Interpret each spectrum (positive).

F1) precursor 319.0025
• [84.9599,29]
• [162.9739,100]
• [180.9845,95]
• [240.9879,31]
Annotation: Reads as inorganic or metal-containing ion. Estimated probability 0.80. Eluted at 43 s.

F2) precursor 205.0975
• [105.9350,6]
• [118.0652,6] = C8H8N+ (loss of C3H5NO2)
• [128.9509,29]
• [144.0810,10] = C10H10N+ (loss of CH3NO2)
• [146.0602,64] = C9H8NO+ (loss of C2H5NO)
• [146.9615,9]
• [149.9612,7]
• [159.0920,7] = C10H11N2+ tryptophan immonium
• [188.0709,100] = C11H10NO2+ (loss of NH3)
Annotation: Likely Tryptophan, NC(Cc1c[nH]c2ccccc12)C(=O)O (C11H12N2O2, [M+H]+). Class: Indoles and derivatives. Estimated probability 0.84. Eluted at 46 s.
Structure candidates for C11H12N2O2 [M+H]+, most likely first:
  0.84 Tryptophan, NC(Cc1c[nH]c2ccccc12)C(=O)O
  0.16 none of these

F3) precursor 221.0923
• [130.0654,29] = C9H8N+ (loss of C2H5NO3)
• [132.0445,13] = C8H6NO+ (loss of C3H7NO2)
• [157.0763,35] = C10H9N2+ (loss of CH2O2 + H2O)
• [158.0603,44] = C10H8NO+ (loss of CH5NO2)
• [175.0868,100] = C10H11N2O+ (loss of CH2O2)
• [203.0815,34] = C11H11N2O2+ (loss of H2O)
• [221.0921,20] = C11H13N2O3+ (precursor)
Annotation: Tentatively Oxindolylalanine, NC(CC1C(=O)Nc2ccccc21)C(=O)O (C11H12N2O3, [M+H]+). Class: Indoles and derivatives. Estimated probability 0.63. Eluted at 60 s.
Structure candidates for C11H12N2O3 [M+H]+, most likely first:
  0.63 Oxindolylalanine, NC(CC1C(=O)Nc2ccccc21)C(=O)O
  0.04 O=C(O)C1CC2c3ccccc3NOC2N1
  0.04 2-(3-amino-2-oxo-3,4-dihydro-1H-quinolin-4-yl)acetic acid, NC1C(=O)Nc2ccccc2C1CC(=O)O
  0.03 O=C(O)C1CC2(O)c3ccccc3NC2N1
  0.26 none of these

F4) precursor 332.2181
• [70.0656,4] = C4H8N+
• [72.0812,30] = C4H10N+
• [86.0967,100] = C5H12N+
• [120.0658,5] = C4H10NO3+
• [185.1651,65] = C10H21N2O+
• [199.1811,9] = C11H23N2O+
• [201.1236,5] = C9H17N2O3+
• [213.1601,28] = C11H21N2O2+
• [219.1346,5] = C9H19N2O4+
• [314.2072,4] = C15H28N3O4+ (loss of H2O)
Annotation: C15H30N3O5+; most likely C15H29N3O5 as [M+H]+. No structure assigned. Class: Polypeptides. Estimated probability 0.97. Eluted at 70 s.
Structure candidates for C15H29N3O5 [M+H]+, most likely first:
  0.09 Ile-Ile-Ser, CCC(C)C(N)C(=O)NC(C(=O)NC(CO)C(=O)O)C(C)CC
  0.08 Ile-Leu-Ser, CCC(C)C(N)C(=O)NC(CC(C)C)C(=O)NC(CO)C(=O)O
  0.07 Leu-Ile-Ser, CCC(C)C(NC(=O)C(N)CC(C)C)C(=O)NC(CO)C(=O)O
  0.05 Leu-Leu-Ser, CC(C)CC(N)C(=O)NC(CC(C)C)C(=O)NC(CO)C(=O)O
  0.71 none of these

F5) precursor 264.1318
• [52.9652,2]
• [70.0655,8] = C4H8N+
• [72.0602,2]
• [86.0965,5] = C5H12N+
• [116.0709,19] = C5H10NO2+
• [117.0742,13]
• [120.0810,12] = C8H10N+
• [121.0850,12]
• [264.1321,100] = C11H19N3NaO3+ (precursor)
Annotation: C11H19N3NaO3+; most likely C11H19N3O3 as [M+Na]+. No structure assigned. Class: Carboxylic acids and derivatives. This ion alone may not settle the call. Estimated probability 0.77. Eluted at 124 s.

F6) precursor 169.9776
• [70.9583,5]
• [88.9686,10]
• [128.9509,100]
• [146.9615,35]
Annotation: Reads as inorganic or metal-containing ion. Estimated probability 0.80. Eluted at 134 s.

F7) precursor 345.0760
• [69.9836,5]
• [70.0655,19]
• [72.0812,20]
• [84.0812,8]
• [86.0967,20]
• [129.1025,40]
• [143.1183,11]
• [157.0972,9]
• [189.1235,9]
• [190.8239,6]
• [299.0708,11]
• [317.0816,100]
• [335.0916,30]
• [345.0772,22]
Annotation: Mass differences fit CO to 317.0816, CH2O2 to 299.0708. By mass alone: 157.0972 C7H13N2O2+, 143.1183 C7H15N2O+, 129.1025 C6H13N2O+, 86.0967 C5H12N+, 84.0812 C5H10N+, 72.0812 C4H10N+, 70.0655 C4H8N+. Commonly read as 86.0967 (leucine or isoleucine immonium), 70.0655 (proline immonium), though other structures fit. Eluted at 185 s.

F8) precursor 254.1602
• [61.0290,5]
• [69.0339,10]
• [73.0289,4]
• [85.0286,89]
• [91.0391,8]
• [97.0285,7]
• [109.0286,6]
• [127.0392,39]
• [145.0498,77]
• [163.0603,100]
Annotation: C10H24NO6+; most likely C10H20O6 as [M+NH4]+. No structure assigned. Some main peaks are unassigned, so the spectrum may be mixed. Eluted at 190 s.

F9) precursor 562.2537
• [70.0656,100] = C4H8N+
• [72.0812,7] = C4H10N+
• [86.0966,12] = C5H12N+
• [171.0766,20] = C7H11N2O3+
• [183.1495,85] = C10H19N2O+
• [211.1444,46] = C11H19N2O2+
• [219.0805,15]
• [219.1340,6] = C9H19N2O4+
• [229.1547,6] = C11H21N2O3+
• [247.0756,9]
• [316.1873,57] = C14H26N3O5+
• [344.1278,9] = C14H22N3O5S+
Annotation: C23H40N5O9S+; most likely C23H39N5O9S as [M+H]+. No structure assigned. Class: Polypeptides. Estimated probability 0.81. Eluted at 215 s.
Structure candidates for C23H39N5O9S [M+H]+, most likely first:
  0.11 CSCCC(NC(=O)C(N)CC(=O)O)C(=O)N1CCCC1C(=O)NC(CC(C)C)C(=O)NC(CO)C(=O)O (in silico)
  0.89 none of these

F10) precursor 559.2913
• [56.0501,16] = C3H6N+
• [70.0656,99] = C4H8N+
• [86.0966,100] = C5H12N+
• [104.0531,60] = C4H10NS+
• [181.0977,14] = C9H13N2O2+
• [183.1498,31] = C10H19N2O+
• [200.1034,53] = C8H14N3O3+
• [201.0872,32] = C8H13N2O4+
• [201.1061,19]
• [211.1453,14] = C11H19N2O2+
• [218.1134,20] = C8H16N3O4+
• [229.1007,13]
• [342.1853,32] = C16H28N3O3S+
• [559.2919,14] = C24H43N6O7S+ (precursor)
Annotation: [M+H]+ of C24H42N6O7S; a weak lead is CCC(C)C(NC(=O)C1CCCN1C(=O)C(N)CCSC)C(=O)NC(CCC(N)=O)C(=O)NC(C)C(=O)O or something close to it. Estimated probability 0.52. Eluted at 215 s.
Structure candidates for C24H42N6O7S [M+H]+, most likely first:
  0.28 CCC(C)C(NC(=O)C1CCCN1C(=O)C(N)CCSC)C(=O)NC(CCC(N)=O)C(=O)NC(C)C(=O)O
  0.72 none of these

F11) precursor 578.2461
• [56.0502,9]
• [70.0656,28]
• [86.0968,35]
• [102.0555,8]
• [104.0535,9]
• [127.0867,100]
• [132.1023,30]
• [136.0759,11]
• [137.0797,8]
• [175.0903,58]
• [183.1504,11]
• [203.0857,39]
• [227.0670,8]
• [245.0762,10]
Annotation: By mass alone: 136.0759 C8H10NO+, 132.1023 C6H14NO2+, 127.0867 C6H11N2O+, 102.0555 C4H8NO2+, 86.0968 C5H12N+, 70.0656 C4H8N+. Commonly read as 86.0968 (leucine or isoleucine immonium), 70.0656 (proline immonium), though other structures fit. Eluted at 222 s.

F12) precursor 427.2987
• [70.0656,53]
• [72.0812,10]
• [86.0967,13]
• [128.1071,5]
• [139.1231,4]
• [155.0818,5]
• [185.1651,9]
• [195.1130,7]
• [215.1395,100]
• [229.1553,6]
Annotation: By mass alone: 86.0967 C5H12N+, 72.0812 C4H10N+, 70.0656 C4H8N+. Commonly read as 70.0656 (proline immonium), though other structures fit. Eluted at 234 s.

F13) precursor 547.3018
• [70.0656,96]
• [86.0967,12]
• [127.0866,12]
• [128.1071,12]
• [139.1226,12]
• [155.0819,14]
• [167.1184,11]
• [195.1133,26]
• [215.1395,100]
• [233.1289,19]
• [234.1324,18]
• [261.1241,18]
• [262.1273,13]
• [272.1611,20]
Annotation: By mass alone: 167.1184 C9H15N2O+, 155.0819 C7H11N2O2+, 128.1071 C7H14NO+, 127.0866 C6H11N2O+, 86.0967 C5H12N+, 70.0656 C4H8N+. Commonly read as 70.0656 (proline immonium), though other structures fit. Eluted at 237 s.

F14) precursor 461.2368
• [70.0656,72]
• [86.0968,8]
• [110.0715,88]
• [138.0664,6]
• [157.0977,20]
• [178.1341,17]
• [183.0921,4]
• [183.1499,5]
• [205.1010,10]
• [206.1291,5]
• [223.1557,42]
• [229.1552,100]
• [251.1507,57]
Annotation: By mass alone: 157.0977 C7H13N2O2+, 138.0664 C6H8N3O+, 110.0715 C5H8N3+, 86.0968 C5H12N+, 70.0656 C4H8N+. Commonly read as 110.0715 (histidine immonium), 70.0656 (proline immonium), though other structures fit. Tentative formulas, best first: C18H33N6O8+ 0.15. Eluted at 240 s.

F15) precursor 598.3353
• [70.0657,44] = C4H8N+
• [72.0812,18] = C4H10N+
• [86.0968,14] = C5H12N+
• [132.0533,16] = C5H7N3Na+
• [229.1541,21]
• [230.1578,13]
• [251.1365,14] = C11H20N2NaO3+
• [273.1330,12]
• [291.1430,19] = C12H20N4NaO3+
• [348.1881,11] = C13H26N5O6+
• [388.1955,43]
• [455.2738,48] = C22H36N6NaO3+
• [501.2796,22] = C23H38N6NaO5+ (loss of C5H7NO)
• [598.3335,100] = C28H45N7NaO6+ (precursor)
Annotation: C28H45N7NaO6+; most likely C28H45N7O6 as [M+Na]+. No structure assigned. Class: Polypeptides. Estimated probability 0.87. Eluted at 250 s.
Structure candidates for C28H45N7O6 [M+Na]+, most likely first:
  0.08 CC(C)CC(NC(=O)C1CCCN1C(=O)C(CC(C)C)NC(=O)C(N)Cc1cnc[nH]1)C(=O)N1CCCC1C(=O)O
  0.04 CCC(C)C(NC(=O)C1CCCN1C(=O)C(NC(=O)C(N)Cc1cnc[nH]1)C(C)CC)C(=O)N1CCCC1C(=O)O (in silico)
  0.88 none of these

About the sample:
Source: Slackia isoflavoniconvertens
Mass spectrometer: Q Exactive
Study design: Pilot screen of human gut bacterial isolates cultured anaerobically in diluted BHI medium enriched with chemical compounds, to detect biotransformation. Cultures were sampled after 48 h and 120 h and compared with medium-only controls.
This injection: extract: methanol-water (1:1); time: 48 h; method: C18 reverse phase, positive mode, Q Exactive; setting: anaerobic culture; medium: diluted BHI (5x) with added chemical compounds
Project: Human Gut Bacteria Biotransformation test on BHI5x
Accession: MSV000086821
